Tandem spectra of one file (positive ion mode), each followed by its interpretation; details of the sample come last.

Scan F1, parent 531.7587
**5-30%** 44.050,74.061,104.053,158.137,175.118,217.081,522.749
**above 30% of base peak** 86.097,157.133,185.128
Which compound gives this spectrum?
By mass alone: 157.133 C8H17N2O+, 86.097 C5H12N+, 74.061 C3H8NO+, 44.050 C2H6N+. RT 19.0 min.

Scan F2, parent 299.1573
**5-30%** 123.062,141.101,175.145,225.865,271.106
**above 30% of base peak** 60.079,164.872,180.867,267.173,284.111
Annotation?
Not annotated. RT 19.0 min.

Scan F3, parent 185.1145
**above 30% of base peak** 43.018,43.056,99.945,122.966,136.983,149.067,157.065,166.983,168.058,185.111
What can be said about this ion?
No annotation. RT 19.3 min.

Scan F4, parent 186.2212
**below 5%** 72.082 [C4H10N+],84.045,100.933,113.964
**5-30%** 41.039 [C3H5+],74.097 [C4H12N+],128.142
**above 30% of base peak** 57.070 [C4H9+],130.159 [C8H20N+ (loss of C4H8)],186.221 [C12H28N+ precursor]
Which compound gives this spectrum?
Tentative composition C12H28N+. This spectrum alone may not be enough to confirm it. (p = 0.82). RT 19.2 min.

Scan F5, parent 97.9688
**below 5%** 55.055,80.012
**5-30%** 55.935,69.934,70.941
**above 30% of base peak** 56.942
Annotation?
Likely inorganic or metal-containing ion. (p = 0.80). RT 19.1 min.

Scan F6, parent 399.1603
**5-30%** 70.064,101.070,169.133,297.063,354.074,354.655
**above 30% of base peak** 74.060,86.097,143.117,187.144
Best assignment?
By mass alone: 169.133 C9H17N2O+, 101.070 C4H9N2O+, 86.097 C5H12N+, 74.060 C3H8NO+, 70.064 C4H8N+. Candidate ion formulas, none certain: C14H27N2O11+ (score 0.29, explains 63%). RT 19.3 min.

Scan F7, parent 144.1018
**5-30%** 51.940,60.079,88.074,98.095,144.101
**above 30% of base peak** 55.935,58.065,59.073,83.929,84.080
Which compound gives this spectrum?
Composition C7H14NO2+; not identified further. RT 19.2 min.

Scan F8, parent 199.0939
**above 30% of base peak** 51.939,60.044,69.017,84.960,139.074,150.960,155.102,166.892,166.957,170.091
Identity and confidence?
Neutral losses: C2H4O2 to 139.074. By mass alone: 60.044 C2H6NO+. RT 19.2 min.

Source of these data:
Species: Homo sapiens
Mass spectrometer: 6545 Q-TOF LC/MS
Study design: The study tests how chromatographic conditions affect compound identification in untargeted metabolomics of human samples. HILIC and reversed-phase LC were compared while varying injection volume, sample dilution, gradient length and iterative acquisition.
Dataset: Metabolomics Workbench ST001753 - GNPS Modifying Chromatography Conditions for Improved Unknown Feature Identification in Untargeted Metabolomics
